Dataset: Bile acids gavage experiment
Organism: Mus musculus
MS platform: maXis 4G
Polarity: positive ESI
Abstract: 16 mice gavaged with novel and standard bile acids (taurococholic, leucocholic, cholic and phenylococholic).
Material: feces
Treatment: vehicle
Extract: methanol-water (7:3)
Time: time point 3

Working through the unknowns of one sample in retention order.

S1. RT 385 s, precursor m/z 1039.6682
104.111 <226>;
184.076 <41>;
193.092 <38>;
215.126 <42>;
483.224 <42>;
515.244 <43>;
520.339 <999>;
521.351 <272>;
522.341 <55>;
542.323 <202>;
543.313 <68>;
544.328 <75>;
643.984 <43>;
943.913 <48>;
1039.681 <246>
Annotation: Best ion formula, uncertain: C52H101N2O14P2+. Much of the strong signal is not assigned to this ion.

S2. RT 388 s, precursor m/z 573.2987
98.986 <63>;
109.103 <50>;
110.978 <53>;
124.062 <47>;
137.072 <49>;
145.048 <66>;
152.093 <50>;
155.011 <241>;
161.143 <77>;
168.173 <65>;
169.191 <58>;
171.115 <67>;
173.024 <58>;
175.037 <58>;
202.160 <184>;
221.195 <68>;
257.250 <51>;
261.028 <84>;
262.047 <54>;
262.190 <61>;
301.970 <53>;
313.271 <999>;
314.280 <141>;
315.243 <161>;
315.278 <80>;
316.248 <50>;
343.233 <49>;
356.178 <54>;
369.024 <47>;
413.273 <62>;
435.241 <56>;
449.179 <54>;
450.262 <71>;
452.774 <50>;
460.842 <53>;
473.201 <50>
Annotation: Best ion formula, uncertain: C25H50O12P+. A better scan would help confirm this.

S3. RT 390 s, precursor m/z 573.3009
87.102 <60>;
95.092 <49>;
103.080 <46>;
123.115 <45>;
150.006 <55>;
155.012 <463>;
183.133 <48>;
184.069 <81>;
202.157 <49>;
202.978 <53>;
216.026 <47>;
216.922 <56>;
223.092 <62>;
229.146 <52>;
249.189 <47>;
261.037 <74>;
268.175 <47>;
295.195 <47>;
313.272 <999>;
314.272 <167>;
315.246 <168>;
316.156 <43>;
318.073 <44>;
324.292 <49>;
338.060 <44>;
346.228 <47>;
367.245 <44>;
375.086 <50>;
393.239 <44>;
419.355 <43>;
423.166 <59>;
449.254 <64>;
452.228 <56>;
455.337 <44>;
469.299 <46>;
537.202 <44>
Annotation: Probably LPI 16:0, C25H49O12P, as [M+H]+.
Assigned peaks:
155.012 = C3H8O5P+
261.037 = C6H14O9P+
313.272 = C19H37O3+
393.239 = C19H38O6P+
423.166 = C14H32O12P+
449.254 = C18H42O10P+

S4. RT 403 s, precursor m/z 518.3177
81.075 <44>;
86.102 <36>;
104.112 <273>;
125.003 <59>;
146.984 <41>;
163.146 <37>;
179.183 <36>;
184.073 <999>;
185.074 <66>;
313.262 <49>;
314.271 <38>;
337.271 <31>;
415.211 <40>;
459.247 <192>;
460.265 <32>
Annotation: The ion is C24H50NNaO7P+. Likely class: Glycerophospholipids. A better scan would help confirm this.
Assigned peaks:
146.984 = C4H4O4P+
459.247 = C21H41NaO7P+ (C3H9N lost)

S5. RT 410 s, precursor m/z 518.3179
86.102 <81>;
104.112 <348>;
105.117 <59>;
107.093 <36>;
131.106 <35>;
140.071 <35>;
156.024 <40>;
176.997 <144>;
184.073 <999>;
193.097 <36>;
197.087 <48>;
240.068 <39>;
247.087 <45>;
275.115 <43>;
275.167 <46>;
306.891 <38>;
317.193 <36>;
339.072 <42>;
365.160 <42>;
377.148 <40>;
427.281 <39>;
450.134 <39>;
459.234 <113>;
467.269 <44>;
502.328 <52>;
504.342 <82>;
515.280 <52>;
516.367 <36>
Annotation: The ion is C24H50NNaO7P+. Likely class: Glycerophospholipids. A better scan would help confirm this.

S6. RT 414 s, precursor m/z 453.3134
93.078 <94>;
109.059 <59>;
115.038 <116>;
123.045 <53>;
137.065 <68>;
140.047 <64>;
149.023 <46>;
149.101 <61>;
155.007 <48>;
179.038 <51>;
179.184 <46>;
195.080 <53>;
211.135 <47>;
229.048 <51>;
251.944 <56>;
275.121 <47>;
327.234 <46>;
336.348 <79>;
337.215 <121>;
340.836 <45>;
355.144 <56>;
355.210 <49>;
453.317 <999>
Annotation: Best ion formula, uncertain: C24H46NaO6+. A better scan would help confirm this.

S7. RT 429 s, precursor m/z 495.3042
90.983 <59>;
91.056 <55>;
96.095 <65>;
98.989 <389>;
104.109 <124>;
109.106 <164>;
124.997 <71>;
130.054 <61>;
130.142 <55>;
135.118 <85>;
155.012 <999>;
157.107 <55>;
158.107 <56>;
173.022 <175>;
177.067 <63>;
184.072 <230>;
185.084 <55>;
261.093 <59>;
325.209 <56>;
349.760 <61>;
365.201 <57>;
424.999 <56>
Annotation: Likely formula C24H47O8P ([M+H]+, ion C24H48O8P+). Likely class: Glycerophospholipids. A better scan would help confirm this.
Assigned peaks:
135.118 = C10H15+
173.022 = C3H10O6P+
177.067 = C7H14O3P+
184.072 = C9H12O4+•

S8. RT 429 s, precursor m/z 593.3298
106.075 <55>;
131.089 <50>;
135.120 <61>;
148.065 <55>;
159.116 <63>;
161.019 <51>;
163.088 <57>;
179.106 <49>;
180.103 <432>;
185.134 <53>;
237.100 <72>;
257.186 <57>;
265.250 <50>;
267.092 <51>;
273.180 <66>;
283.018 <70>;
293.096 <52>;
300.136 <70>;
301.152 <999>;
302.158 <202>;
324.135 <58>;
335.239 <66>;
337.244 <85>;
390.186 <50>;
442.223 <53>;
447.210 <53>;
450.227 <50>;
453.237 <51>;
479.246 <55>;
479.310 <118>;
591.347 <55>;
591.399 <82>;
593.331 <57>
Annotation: Likely formula C33H44N4O6 ([M+H]+, ion C33H45N4O6+). Likely class: Tetrapyrroles and derivatives.
Candidates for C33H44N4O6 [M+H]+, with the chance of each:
Urobilinogen, CCC1=C(C)C(Cc2[nH]c(Cc3[nH]c(CC4NC(=O)C(C)=C4CC)c(C)c3CCC(=O)O)c(CCC(=O)O)c2C)NC1=O, p=0.19
CCC1=C(C)C(Cc2[nH]c(Cc3[nH]c(CC4NC(=O)C(C)C4CC)c(C)c3CCC(=O)O)c(CCC(=O)O)c2C)=NC1=O, p=0.05
CCC1=C(C)C(=Cc2[nH]c(Cc3[nH]c(CC4NC(=O)C(C)C4CC)c(C)c3CCC(=O)O)c(CCC(=O)O)c2C)NC1=O, p=0.03
C=CC1=C(C)C(Cc2[nH]c(Cc3[nH]c(CC4NC(=O)C(C)C4CC)c(C)c3CCC(=O)O)c(CCC(=O)O)c2C)NC1=O, p=0.03
CCC1=C(C)C(Cc2[nH]c(Cc3[nH]c(C=C4NC(O)C(C)C4CC)c(C)c3CCC(=O)O)c(CCC(=O)O)c2C)=NC1=O, p=0.03
something else, p=0.67
Assigned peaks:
159.116 = C12H15+
161.019 = C4H5N2O5+
163.088 = C9H11N2O+
180.103 = C10H14NO2+
185.134 = C14H17+
257.186 = C13H25N2O3+
267.092 = C19H11N2+
273.180 = C13H25N2O4+
293.096 = C22H13O+
300.136 = C16H18N3O3+
301.152 = C12H21N4O5+
324.135 = C18H18N3O3+
335.239 = C24H31O+
337.244 = C14H33N4O5+
442.223 = C25H32NO6+
447.210 = C30H27N2O2+
450.227 = C27H32NO5+
453.237 = C26H33N2O5+
593.331 = C33H45N4O6+ precursor

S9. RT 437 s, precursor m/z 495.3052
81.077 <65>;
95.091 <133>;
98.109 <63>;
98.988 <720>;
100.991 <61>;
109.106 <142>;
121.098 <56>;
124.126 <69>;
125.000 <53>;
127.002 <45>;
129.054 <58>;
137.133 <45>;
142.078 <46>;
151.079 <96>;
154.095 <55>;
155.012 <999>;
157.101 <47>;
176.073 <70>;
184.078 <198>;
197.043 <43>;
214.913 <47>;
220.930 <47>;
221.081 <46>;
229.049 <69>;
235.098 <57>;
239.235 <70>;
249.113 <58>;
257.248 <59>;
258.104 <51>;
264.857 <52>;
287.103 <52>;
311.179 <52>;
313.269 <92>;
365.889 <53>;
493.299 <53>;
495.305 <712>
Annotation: Best ion formula, uncertain: C29H44NaO5+. This ion alone may not settle the call.

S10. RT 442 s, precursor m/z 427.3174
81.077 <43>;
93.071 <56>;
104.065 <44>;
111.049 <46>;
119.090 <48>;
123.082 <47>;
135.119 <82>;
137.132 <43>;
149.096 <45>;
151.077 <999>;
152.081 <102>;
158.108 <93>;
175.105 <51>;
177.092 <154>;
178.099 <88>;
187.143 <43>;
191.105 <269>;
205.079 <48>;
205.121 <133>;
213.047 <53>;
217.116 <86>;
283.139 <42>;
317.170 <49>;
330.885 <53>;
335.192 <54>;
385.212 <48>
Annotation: The ion is C28H43O3+. A better scan would help confirm this. Much of the strong signal is not assigned to this ion.

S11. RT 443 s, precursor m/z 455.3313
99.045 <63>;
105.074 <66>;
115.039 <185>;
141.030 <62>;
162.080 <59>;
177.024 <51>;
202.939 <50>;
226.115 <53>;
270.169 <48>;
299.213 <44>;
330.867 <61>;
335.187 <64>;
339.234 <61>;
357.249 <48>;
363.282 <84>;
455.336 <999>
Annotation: The ion is C24H48NaO6+. A better scan would help confirm this.

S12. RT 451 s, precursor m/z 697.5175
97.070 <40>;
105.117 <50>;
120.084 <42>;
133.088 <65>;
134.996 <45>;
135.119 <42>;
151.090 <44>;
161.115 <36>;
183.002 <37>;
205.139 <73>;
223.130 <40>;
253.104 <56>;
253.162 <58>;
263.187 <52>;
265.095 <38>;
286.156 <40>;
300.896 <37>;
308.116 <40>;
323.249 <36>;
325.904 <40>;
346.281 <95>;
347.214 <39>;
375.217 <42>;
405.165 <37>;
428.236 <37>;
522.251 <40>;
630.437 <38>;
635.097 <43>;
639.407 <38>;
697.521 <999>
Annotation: Best ion formula, uncertain: C37H75N2NaO6P+. This ion alone may not settle the call.

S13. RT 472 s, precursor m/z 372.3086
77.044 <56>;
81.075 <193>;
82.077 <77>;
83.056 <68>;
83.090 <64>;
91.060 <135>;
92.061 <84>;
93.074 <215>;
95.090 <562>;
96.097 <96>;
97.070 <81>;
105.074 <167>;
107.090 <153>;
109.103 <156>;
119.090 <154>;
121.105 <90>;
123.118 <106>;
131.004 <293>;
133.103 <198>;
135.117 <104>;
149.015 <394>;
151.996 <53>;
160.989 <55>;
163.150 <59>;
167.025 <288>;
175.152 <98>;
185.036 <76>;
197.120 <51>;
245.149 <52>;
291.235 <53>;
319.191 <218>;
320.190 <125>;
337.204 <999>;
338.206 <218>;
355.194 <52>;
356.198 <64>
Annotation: The ion is C21H42NO4+. Much of the strong signal is not assigned to this ion.

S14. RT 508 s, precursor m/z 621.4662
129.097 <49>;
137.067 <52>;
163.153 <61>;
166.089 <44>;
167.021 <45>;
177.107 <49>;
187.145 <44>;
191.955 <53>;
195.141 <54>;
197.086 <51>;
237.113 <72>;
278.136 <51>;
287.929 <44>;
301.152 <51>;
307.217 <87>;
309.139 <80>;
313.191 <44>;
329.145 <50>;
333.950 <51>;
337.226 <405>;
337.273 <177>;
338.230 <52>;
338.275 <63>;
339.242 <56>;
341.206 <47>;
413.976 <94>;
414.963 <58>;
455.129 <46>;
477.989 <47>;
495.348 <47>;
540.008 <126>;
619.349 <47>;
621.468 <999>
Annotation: Best ion formula, uncertain: C35H66NaO7+. A better scan would help confirm this.

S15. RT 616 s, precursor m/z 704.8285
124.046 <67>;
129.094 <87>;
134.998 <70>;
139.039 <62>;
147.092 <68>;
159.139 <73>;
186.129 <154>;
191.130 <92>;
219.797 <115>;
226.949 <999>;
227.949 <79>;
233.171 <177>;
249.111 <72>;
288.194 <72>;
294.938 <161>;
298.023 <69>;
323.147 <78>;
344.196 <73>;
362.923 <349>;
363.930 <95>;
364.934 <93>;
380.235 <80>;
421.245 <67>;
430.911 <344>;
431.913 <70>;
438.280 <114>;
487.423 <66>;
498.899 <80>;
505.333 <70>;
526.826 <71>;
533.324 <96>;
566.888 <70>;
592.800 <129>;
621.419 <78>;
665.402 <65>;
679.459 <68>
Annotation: Fragments with one fitting formula: 159.139 C9H19O2+, 147.092 C9H11N2+. Formula: undetermined. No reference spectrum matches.

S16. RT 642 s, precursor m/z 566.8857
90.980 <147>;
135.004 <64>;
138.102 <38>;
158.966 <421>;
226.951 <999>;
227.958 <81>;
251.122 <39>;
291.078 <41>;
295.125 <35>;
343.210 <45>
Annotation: Reads as inorganic or metal-containing ion.
